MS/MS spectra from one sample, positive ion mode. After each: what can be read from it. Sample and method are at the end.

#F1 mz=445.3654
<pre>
[445.3706:100] (C29H49O3+ (precursor))
[428.3659:8] (C29H48O2+•)
[427.3577:20] (C29H47O2+)
[417.3993:7]
[417.3706:28] (C28H49O2+)
[399.3629:7] (C28H47O+)
[389.3018:4]
[385.3416:17]
[307.3058:4]
[289.2957:4]
[231.1301:8]
[207.1369:4] (C13H19O2+)
[177.0933:5]
[175.1173:6]
</pre>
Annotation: Best ion formula, uncertain: C29H49O3+. (p = 0.68). Retention 7.4 min.

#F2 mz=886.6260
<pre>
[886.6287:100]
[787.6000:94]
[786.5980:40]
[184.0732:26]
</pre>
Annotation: Probably PC 42:5, C50H90NO8P, as [M+Na]+. (p = 0.85). Retention 6.8 min.

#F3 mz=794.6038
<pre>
[794.5934:100]
[653.5485:54]
[184.0735:15] (C5H15NO4P+)
</pre>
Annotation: A weak lead: PC O-38:5, C46H84NO7P, [M+H]+. (p = 0.50). Retention 7.0 min.

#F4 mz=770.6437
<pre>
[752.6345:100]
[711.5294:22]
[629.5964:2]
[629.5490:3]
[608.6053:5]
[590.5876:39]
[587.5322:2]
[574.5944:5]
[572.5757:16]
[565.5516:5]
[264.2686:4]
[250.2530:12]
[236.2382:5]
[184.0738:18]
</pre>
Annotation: Best ion formula, uncertain: C45H88NO8+. Retention 7.6 min.

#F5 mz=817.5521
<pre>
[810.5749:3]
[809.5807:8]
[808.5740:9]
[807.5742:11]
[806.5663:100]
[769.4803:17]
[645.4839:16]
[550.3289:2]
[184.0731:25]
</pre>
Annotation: Best ion formula, uncertain: C45H80NNaO8P+. What was isolated is the M+1 isotope of that ion. Retention 6.1 min.

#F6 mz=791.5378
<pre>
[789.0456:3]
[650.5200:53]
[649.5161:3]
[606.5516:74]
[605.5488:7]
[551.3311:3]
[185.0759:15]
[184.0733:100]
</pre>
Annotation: Best ion formula, uncertain: C45H77NO8P+. Likely class: Glycerophospholipids. What was isolated is the M+1 isotope of that ion. (p = 0.78). Retention 6.3 min.

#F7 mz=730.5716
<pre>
[730.5721:100] (C41H81NO7P+ (precursor))
[712.5664:2] (C41H79NO6P+)
[589.5505:15]
[462.2956:4] (C23H45NO6P+)
[392.2926:24]
[339.2884:52] (C21H39O3+)
[307.2981:3] (C21H39O+)
[294.3166:2]
</pre>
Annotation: A weak lead: PE O-36:2, C41H80NO7P, [M+H]+. (p = 0.55). Retention 7.7 min.

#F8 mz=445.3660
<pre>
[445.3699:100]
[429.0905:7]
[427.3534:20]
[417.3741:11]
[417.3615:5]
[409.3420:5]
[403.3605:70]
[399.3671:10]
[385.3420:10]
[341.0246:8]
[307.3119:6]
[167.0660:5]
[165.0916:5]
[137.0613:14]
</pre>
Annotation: Composition C29H49O3+; not identified further. This scan alone may not settle the call. Retention 6.4 min.

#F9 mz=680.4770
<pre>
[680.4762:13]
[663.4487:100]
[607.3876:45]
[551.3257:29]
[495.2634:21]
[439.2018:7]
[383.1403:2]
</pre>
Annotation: Composition C42H67NO4P+; not identified further. Retention 7.5 min.

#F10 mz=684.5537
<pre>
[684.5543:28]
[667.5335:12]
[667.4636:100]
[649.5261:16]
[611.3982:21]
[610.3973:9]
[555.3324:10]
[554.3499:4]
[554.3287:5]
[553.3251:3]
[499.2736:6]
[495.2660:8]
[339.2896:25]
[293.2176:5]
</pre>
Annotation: Composition C43H74NO5+; not identified further. This scan alone may not settle the call. Much of the strong signal is not assigned to this ion. Retention 7.5 min.

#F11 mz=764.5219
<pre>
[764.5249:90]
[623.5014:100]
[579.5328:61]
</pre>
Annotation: Best ion formula, uncertain: C43H75NO8P+. Retention 6.2 min.

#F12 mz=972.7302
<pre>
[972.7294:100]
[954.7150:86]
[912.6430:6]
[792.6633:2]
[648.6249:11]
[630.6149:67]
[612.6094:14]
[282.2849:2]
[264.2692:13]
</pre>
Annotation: Composition C54H102NO13+; not identified further. Retention 7.6 min.

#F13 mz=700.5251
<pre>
[700.5261:100] (C39H75NO7P+ (precursor))
[682.5151:3]
[559.5073:20] (C37H67O3+)
[460.2823:5] (C23H43NO6P+)
[364.2613:32] (C18H39NO4P+)
[337.2740:72] (C21H37O3+)
[279.2669:3] (C19H35O+)
[266.2833:3]
</pre>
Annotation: A weak lead: PE O-34:3, C39H74NO7P, [M+H]+. (p = 0.58). Retention 6.7 min.

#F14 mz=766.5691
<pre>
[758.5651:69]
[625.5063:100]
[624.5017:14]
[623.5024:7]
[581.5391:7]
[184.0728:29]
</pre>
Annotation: Composition C44H81NO7P+; not identified further. Retention 6.2 min.

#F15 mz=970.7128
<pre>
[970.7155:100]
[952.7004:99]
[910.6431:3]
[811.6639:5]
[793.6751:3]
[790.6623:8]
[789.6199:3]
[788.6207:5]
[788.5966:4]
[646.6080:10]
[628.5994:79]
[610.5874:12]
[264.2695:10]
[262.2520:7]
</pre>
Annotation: Best ion formula, uncertain: C54H100NO13+. Retention 7.2 min.

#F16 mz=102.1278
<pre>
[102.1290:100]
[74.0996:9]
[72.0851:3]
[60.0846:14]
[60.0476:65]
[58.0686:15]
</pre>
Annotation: Best ion formula, uncertain: C6H16N+. Retention 7.5 min.

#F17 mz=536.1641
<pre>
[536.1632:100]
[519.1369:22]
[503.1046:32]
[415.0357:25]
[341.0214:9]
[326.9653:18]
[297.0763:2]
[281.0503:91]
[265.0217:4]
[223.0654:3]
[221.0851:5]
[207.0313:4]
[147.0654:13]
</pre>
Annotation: Reads as siloxane background ion. (p = 0.95). Retention 6.8 min.

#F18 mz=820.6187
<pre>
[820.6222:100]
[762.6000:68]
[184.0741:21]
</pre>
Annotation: Best ion formula, uncertain: C48H87NO7P+. This scan alone may not settle the call. Retention 7.1 min.

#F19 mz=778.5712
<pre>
[778.5738:100] (C45H81NO7P+ (precursor))
[760.5685:1]
[637.5533:12]
[510.2973:2] (C27H45NO6P+)
[484.2828:1]
[418.3078:4] (C22H45NO4P+)
[392.2926:13]
[387.2896:31] (C25H39O3+)
[361.2740:5] (C23H37O3+)
[307.3002:1]
[294.3155:1]
</pre>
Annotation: A weak lead: PE O-40:6, C45H80NO7P, [M+H]+. (p = 0.55). Retention 7.3 min.

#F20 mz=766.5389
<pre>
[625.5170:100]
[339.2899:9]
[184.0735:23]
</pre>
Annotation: Composition C43H77NO8P+; not identified further. Retention 6.4 min.

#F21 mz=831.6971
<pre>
[773.6437:100] (C45H90O7P+)
[669.6164:3]
[185.0742:3]
[184.0727:75] (C5H15NO4P+)
</pre>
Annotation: Probably SM 42:1;O3, C47H95N2O7P, as [M+H]+. This scan alone may not settle the call. (p = 0.74). Retention 7.5 min.

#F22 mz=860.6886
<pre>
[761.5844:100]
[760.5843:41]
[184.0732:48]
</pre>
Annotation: A weak lead: PC 40:2, C48H92NO8P, [M+NH4]+. What was isolated is the M+1 isotope of that ion. (p = 0.66). Retention 6.7 min.

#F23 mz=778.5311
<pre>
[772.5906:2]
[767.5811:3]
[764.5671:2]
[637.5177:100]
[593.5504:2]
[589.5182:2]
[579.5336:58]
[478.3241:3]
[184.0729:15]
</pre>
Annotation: Composition C44H77NO8P+; not identified further. Retention 6.5 min.

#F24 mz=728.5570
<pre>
[728.5574:100] (C41H79NO7P+ (precursor))
[710.5457:2] (C41H77NO6P+)
[587.5372:15] (C39H71O3+)
[460.2819:3] (C23H43NO6P+)
[392.2921:22] (C20H43NO4P+)
[390.2749:5] (C20H41NO4P+)
[339.2892:10] (C21H39O3+)
[337.2737:42] (C21H37O3+)
[307.2994:2] (C21H39O+)
[294.3147:1]
</pre>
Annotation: A weak lead: PE O-36:3, C41H78NO7P, [M+H]+. (p = 0.52). Retention 7.2 min.

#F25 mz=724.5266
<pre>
[724.5242:100] (C41H75NO7P+ (precursor))
[706.5159:6] (C41H73NO6P+)
[583.5072:39] (C39H67O3+)
[484.2814:11] (C25H43NO6P+)
[438.2971:3]
[364.2603:66] (C18H39NO4P+)
[361.2730:98] (C23H37O3+)
[279.2682:6] (C19H35O+)
[269.2254:4] (C20H29+)
[266.2833:6] (C18H36N+)
[203.1789:6] (C15H23+)
</pre>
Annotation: A weak lead: PE O-36:5, C41H74NO7P, [M+H]+. (p = 0.59). Retention 6.6 min.

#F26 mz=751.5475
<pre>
[751.5408:19] (C40H80O10P+ (precursor))
[610.5284:10]
[579.5327:100] (C37H71O4+)
[327.2855:2]
</pre>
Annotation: Best ion formula, uncertain: C40H80O10P+. Retention 6.4 min.

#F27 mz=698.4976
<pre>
[698.5004:52] (C42H68NO7+ (precursor))
[681.4695:100] (C42H65O7+)
[557.4991:15] (C40H63N+•)
[547.3931:4]
[413.3270:4]
[119.0865:24] (C9H11+)
</pre>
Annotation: Best ion formula, uncertain: C42H68NO7+. (p = 0.58). Retention 6.1 min.
Possible structures for C42H64O7 [M+NH4]+ (probability): 0.14 CCCCCCCCCCCCCCCCCC(=O)OCC(O)C1OC(c2ccc(C)c(C)c2)OC2COC(c3ccc(C)c(C)c3)OC21 | 0.86 not listed

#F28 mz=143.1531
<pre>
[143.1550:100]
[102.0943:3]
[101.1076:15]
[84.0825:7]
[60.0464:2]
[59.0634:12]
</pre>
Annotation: Ion C8H19N2+, likely [M+H]+ of C8H18N2; structure open. Retention 7.4 min.

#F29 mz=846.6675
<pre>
[788.6143:100] (C44H87NO8P+)
[184.0736:14] (C5H15NO4P+)
</pre>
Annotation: Best ion formula, uncertain: C46H93N3O8P+. Another ion of the same compound would help confirm this. (p = 0.51). Retention 7.3 min.

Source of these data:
Run type: pooled QC
Method: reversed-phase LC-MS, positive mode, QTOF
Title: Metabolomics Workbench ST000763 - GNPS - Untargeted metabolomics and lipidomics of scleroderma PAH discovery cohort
